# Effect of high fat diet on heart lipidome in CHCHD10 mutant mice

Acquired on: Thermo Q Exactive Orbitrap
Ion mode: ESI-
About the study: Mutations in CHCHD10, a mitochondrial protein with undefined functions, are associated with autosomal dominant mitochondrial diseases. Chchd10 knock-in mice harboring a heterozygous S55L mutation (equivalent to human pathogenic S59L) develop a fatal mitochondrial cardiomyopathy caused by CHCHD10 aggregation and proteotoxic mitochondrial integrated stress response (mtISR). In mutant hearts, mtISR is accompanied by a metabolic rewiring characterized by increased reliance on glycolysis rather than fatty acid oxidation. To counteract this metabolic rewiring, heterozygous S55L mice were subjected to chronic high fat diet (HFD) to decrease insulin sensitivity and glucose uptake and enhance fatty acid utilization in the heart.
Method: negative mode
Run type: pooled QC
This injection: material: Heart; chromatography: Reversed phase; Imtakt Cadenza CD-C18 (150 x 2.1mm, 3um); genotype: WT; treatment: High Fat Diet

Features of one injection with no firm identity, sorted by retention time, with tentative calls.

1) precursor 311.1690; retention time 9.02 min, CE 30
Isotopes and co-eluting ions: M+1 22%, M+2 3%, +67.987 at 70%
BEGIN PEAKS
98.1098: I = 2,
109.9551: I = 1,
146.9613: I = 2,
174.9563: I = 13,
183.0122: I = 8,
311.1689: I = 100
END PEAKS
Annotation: Composition C17H27O3S-; not identified further. This scan alone may not settle the call.

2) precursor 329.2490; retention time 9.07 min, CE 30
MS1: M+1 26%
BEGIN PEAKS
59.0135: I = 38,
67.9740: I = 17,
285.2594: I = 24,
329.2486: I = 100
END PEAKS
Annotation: Likely the lipid FA 22:5 (C22H34O2, [M-H]-). (p = 0.81).
Assigned peaks: 329.2486: C22H33O2- precursor; 285.2594: C21H33- loss of CO2; 59.0135: C2H3O2-

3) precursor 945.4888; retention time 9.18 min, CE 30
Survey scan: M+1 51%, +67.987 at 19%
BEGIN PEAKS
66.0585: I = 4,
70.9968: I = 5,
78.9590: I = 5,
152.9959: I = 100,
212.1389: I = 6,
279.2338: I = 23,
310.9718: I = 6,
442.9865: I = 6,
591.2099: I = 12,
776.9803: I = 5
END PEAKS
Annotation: [M+Na-2H]- of C45H82O15P2; probably DLCL 36:4, CCCCCC=CC=CCCCCCCCCC(=O)OCC(O)COP(=O)(O)OCC(O)COP(=O)(O)OCC(O)COC(=O)CCCCCCCCC=CC=CCCCCC or a near isomer. Another ion of the same compound would help confirm this. (p = 0.76).
Assigned peaks: 591.2099: C24H42NaO11P2-; 279.2338: C18H31O2-; 78.9590: O3P-

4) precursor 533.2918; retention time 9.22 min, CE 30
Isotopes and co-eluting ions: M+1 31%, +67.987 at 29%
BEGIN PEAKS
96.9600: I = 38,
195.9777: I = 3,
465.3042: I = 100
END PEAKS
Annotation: Tentatively cholesterol sulfate, CC(C)CCCC(C)C1CCC2C3CC=C4CC(OS(=O)(=O)O)CCC4(C)C3CCC12C or a related isomer (C27H46O4S, [M-H+HCOONa]-). Likely class: Steroids and steroid derivatives. Another ion of the same compound would help confirm this. (p = 0.61).
Assigned peaks: 465.3042: C27H45O4S- loss of CHNaO2; 96.9600: HO4S-

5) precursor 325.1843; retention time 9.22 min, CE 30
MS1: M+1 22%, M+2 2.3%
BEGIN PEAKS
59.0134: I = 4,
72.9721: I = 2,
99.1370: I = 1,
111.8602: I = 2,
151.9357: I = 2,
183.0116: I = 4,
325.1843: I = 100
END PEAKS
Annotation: Best ion formula, uncertain: C18H29O3S-. (p = 0.62).
Candidates for C18H30O3S [M-H]-, with the chance of each: 2-dodecylbenzenesulfonic acid, CCCCCCCCCCCCc1ccccc1S(=O)(=O)O, p=28%; something else, p=72%
Assigned peaks: 325.1843: C18H29O3S- precursor; 183.0116: C8H7O3S- loss of C10H22; 59.0134: C2H3O2-

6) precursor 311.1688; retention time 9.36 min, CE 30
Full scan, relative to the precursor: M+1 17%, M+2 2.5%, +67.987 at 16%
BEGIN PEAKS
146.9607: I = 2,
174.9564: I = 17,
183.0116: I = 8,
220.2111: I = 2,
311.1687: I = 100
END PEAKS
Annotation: Composition C17H27O3S-; not identified further. This scan alone may not settle the call.

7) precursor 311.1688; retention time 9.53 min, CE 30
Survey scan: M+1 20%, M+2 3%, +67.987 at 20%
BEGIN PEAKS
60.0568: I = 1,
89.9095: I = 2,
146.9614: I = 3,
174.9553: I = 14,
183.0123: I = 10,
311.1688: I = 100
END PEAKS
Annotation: Composition C17H27O3S-; not identified further. This scan alone may not settle the call.

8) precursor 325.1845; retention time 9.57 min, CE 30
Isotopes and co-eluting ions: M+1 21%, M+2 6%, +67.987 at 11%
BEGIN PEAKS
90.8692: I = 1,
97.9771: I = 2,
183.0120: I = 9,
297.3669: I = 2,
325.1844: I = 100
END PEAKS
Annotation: Best ion formula, uncertain: C18H29O3S-. (p = 0.54).
Candidates for C18H30O3S [M-H]-, with the chance of each: Dodecylbenzenesulfonic acid, CCCCCCCCCCCCc1ccc(S(=O)(=O)O)cc1, p=30%; something else, p=70%
Assigned peaks: 325.1844: C18H29O3S- precursor; 183.0120: C8H7O3S- loss of C10H22

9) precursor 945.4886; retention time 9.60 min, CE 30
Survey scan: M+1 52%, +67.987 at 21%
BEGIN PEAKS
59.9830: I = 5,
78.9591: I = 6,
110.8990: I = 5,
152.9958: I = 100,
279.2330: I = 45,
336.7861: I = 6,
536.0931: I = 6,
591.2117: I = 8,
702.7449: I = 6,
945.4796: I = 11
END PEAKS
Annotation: [M+Na-2H]- of C45H82O15P2; probably DLCL 36:4, CCCCCC=CC=CCCCCCCCCC(=O)OCC(O)COP(=O)(O)OCC(O)COP(=O)(O)OCC(O)COC(=O)CCCCCCCCC=CC=CCCCCC or a near isomer. Likely class: Glycerophospholipids. Another ion of the same compound would help confirm this. (p = 0.87).
Assigned peaks: 945.4796: C45H80NaO15P2- precursor; 279.2330: C18H31O2-; 78.9591: O3P-

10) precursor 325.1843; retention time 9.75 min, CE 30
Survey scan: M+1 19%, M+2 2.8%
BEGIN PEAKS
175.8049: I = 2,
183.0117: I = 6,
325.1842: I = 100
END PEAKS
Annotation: Ion C18H29O3S-, likely [M-H]- of C18H30O3S; structure open. Likely class: Benzene and substituted derivatives. This scan alone may not settle the call. (p = 0.72).
Candidates for C18H30O3S [M-H]-, with the chance of each: 2-dodecylbenzenesulfonic acid, CCCCCCCCCCCCc1ccccc1S(=O)(=O)O, p=22%; 4-dodecan-3-ylbenzenesulfonic acid, CCCCCCCCCC(CC)c1ccc(S(=O)(=O)O)cc1, p=5%; Dodecylbenzenesulfonic acid, CCCCCCCCCCCCc1ccc(S(=O)(=O)O)cc1, p=4%; something else, p=69%
Assigned peaks: 325.1842: C18H29O3S- precursor; 183.0117: C8H7O3S- loss of C10H22

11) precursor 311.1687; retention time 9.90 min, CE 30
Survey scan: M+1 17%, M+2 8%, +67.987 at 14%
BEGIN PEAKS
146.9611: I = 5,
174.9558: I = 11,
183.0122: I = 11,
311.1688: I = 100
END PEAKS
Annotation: Ion C17H27O3S-, likely [M-H]- of C17H28O3S; structure open.

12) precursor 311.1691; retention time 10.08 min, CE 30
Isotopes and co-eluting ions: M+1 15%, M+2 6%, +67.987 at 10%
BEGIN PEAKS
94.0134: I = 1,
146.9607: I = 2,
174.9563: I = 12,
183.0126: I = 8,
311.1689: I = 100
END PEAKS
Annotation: Composition C17H27O3S-; not identified further. This scan alone may not settle the call.

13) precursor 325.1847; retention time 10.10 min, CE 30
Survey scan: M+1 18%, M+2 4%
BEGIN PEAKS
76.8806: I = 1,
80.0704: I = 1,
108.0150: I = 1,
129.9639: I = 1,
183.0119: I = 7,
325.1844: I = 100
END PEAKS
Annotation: Ion C18H29O3S-, likely [M-H]- of C18H30O3S; structure open. Likely class: Benzene and substituted derivatives. This scan alone may not settle the call. (p = 0.80).
Candidates for C18H30O3S [M-H]-, with the chance of each: Dodecylbenzenesulfonic acid, CCCCCCCCCCCCc1ccc(S(=O)(=O)O)cc1, p=26%; 4-dodecan-3-ylbenzenesulfonic acid, CCCCCCCCCC(CC)c1ccc(S(=O)(=O)O)cc1, p=7%; 2-dodecylbenzenesulfonic acid, CCCCCCCCCCCCc1ccccc1S(=O)(=O)O, p=4%; something else, p=63%
Assigned peaks: 325.1844: C18H29O3S- precursor; 183.0119: C8H7O3S- loss of C10H22

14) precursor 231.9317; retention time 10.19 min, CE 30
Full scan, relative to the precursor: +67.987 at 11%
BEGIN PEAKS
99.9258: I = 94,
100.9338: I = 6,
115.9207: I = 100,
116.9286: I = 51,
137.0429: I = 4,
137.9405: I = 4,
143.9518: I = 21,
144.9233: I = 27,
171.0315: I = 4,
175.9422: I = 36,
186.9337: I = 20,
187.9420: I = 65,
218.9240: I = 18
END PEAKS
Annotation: Likely inorganic or metal-containing ion. (p = 0.80)

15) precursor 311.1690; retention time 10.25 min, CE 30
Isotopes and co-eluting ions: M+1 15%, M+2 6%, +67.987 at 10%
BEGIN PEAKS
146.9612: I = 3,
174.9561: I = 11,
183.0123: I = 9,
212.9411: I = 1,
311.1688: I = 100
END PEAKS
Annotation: Ion C17H27O3S-, likely [M-H]- of C17H28O3S; structure open.

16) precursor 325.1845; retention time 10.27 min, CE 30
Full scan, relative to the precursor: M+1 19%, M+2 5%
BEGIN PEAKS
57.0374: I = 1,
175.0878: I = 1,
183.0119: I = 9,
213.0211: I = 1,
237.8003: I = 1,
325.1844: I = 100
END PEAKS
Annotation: Best ion formula, uncertain: C18H29O3S-. (p = 0.51).
Candidates for C18H30O3S [M-H]-, with the chance of each: Dodecylbenzenesulfonic acid, CCCCCCCCCCCCc1ccc(S(=O)(=O)O)cc1, p=30%; something else, p=70%
Assigned peaks: 325.1844: C18H29O3S- precursor; 183.0119: C8H7O3S- loss of C10H22

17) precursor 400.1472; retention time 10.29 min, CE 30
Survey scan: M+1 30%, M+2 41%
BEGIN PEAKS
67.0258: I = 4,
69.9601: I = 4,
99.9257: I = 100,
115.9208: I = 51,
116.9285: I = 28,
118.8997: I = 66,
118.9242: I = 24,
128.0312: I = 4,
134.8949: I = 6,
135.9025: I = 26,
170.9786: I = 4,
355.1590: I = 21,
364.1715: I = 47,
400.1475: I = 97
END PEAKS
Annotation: Likely chromium adduct ion: CrC18H33O4Cl-. (p = 0.57)

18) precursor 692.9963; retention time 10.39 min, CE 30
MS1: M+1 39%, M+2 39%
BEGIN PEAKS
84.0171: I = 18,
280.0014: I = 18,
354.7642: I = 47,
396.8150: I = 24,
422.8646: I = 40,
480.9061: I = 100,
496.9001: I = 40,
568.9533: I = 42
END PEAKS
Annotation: Likely inorganic or metal-containing ion. (p = 0.80)

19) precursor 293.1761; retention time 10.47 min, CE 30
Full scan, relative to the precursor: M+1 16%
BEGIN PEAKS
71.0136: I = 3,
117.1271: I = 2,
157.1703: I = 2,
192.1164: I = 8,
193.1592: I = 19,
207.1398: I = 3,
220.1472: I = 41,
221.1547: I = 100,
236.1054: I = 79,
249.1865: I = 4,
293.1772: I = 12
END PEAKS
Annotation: [M-H]- of C17H26O4; probably CC(C)(C)C1=CC(O)(CCC(=O)O)C=C(C(C)(C)C)C1=O or a near isomer. Likely class: Prenol lipids. (p = 0.82).
Candidates for C17H26O4 [M-H]-, with the chance of each: CC(C)(C)C1=CC(O)(CCC(=O)O)C=C(C(C)(C)C)C1=O, p=44%; something else, p=56%
Assigned peaks: 293.1772: C17H25O4- precursor; 249.1865: C16H25O2- loss of CO2; 236.1054: C13H16O4-•; 221.1547: C14H21O2- loss of C3H4O2; 220.1472: C14H20O2-•; 193.1592: C13H21O- loss of C4H4O3

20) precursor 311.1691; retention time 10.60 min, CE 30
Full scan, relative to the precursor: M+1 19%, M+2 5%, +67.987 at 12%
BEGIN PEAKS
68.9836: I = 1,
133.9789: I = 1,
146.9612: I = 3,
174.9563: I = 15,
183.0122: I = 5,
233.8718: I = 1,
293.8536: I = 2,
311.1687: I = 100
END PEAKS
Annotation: Ion C17H27O3S-, likely [M-H]- of C17H28O3S; structure open.

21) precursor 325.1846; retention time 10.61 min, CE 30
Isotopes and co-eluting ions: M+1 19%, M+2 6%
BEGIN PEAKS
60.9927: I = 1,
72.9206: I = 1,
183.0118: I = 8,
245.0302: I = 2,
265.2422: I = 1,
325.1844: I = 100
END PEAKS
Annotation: Best ion formula, uncertain: C18H29O3S-. (p = 0.51).
Candidates for C18H30O3S [M-H]-, with the chance of each: Dodecylbenzenesulfonic acid, CCCCCCCCCCCCc1ccc(S(=O)(=O)O)cc1, p=29%; something else, p=71%
Assigned peaks: 325.1844: C18H29O3S- precursor; 183.0118: C8H7O3S- loss of C10H22; 60.9927: CHO3-

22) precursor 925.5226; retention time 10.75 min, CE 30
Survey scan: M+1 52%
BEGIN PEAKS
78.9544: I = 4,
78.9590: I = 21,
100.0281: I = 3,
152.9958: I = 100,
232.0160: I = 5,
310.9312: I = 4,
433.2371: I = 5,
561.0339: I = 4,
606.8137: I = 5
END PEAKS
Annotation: Ion C45H83O15P2-, likely [M-H]- of C45H84O15P2; structure open. Likely class: Glycerophospholipids. (p = 0.88).
Candidates for C45H84O15P2 [M-H]-, with the chance of each: CCCCCC=CCC=CCCCCCCCC(=O)OCC(O)COP(=O)(O)OCC(O)COP(=O)(O)OCC(O)COC(=O)CCCCCCCCCC=CCCCCCC, p=30%; CCCCCC=CCC=CCCCCCCCCCC(=O)OCC(O)COP(=O)(O)OCC(O)COP(=O)(O)OCC(O)COC(=O)CCCCCCCC=CCCCCCC, p=5%; something else, p=65%
Assigned peaks: 152.9958: C3H6O5P-; 78.9590: O3P-

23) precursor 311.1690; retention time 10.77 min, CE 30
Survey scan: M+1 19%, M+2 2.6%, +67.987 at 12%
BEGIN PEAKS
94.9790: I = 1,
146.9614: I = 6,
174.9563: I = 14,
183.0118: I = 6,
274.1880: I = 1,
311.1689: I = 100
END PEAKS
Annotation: Composition C17H27O3S-; not identified further. This scan alone may not settle the call.

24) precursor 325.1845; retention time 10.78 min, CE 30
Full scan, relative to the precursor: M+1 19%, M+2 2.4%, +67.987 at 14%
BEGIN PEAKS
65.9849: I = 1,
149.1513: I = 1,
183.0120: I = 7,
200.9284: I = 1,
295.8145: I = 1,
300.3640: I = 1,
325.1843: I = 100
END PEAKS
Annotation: Best ion formula, uncertain: C18H29O3S-. This scan alone may not settle the call.

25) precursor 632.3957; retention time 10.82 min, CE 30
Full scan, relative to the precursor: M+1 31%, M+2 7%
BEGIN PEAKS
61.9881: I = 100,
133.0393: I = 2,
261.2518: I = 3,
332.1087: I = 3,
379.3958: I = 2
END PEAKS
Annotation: Candidate ion formulas, none certain: C39H54NO6-, score 0.75.

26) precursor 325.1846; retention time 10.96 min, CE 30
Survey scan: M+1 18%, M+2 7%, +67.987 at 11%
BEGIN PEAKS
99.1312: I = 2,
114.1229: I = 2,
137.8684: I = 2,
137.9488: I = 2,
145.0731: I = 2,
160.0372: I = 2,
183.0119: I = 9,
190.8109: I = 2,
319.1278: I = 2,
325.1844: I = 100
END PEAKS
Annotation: Best ion formula, uncertain: C18H29O3S-. This scan alone may not settle the call.

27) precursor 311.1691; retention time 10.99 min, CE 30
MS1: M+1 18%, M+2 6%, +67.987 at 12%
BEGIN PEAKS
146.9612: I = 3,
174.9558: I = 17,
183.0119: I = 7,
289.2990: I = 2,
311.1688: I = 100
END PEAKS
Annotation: Composition C17H27O3S-; not identified further. This scan alone may not settle the call.

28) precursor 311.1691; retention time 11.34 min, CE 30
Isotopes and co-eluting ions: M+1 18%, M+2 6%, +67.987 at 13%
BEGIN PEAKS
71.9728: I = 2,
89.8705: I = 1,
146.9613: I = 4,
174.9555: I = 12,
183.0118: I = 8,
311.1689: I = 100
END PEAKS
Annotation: Composition C17H27O3S-; not identified further. This scan alone may not settle the call.

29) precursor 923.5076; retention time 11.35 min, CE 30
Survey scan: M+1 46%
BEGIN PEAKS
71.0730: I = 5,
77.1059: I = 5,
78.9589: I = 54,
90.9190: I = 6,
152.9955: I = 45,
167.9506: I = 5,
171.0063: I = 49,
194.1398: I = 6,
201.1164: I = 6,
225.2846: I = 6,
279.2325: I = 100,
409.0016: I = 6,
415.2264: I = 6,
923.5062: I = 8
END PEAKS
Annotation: Ion C45H81O15P2-, likely [M-H]- of C45H82O15P2; structure open. Likely class: Glycerophospholipids. (p = 0.86).
Candidates for C45H82O15P2 [M-H]-, with the chance of each: CCCCCC=CCC=CCCCCCCCC(=O)OCC(COP(=O)(O)OCC(O)COP(=O)(O)OCC(O)CO)OC(=O)CCCCCCCC=CCC=CCCCCC (in silico), p=20%; CCCCCC=CCC=CCCCCCCCC(=O)OCC(O)COP(=O)(O)OCC(O)COP(=O)(O)OCC(O)COC(=O)CCCCCCCC=CCC=CCCCCC, p=9%; something else, p=71%
Assigned peaks: 923.5062: C45H81O15P2- precursor; 415.2264: C21H36O6P-; 279.2325: C18H31O2-; 171.0063: C3H8O6P-; 152.9955: C3H6O5P-; 78.9589: O3P-
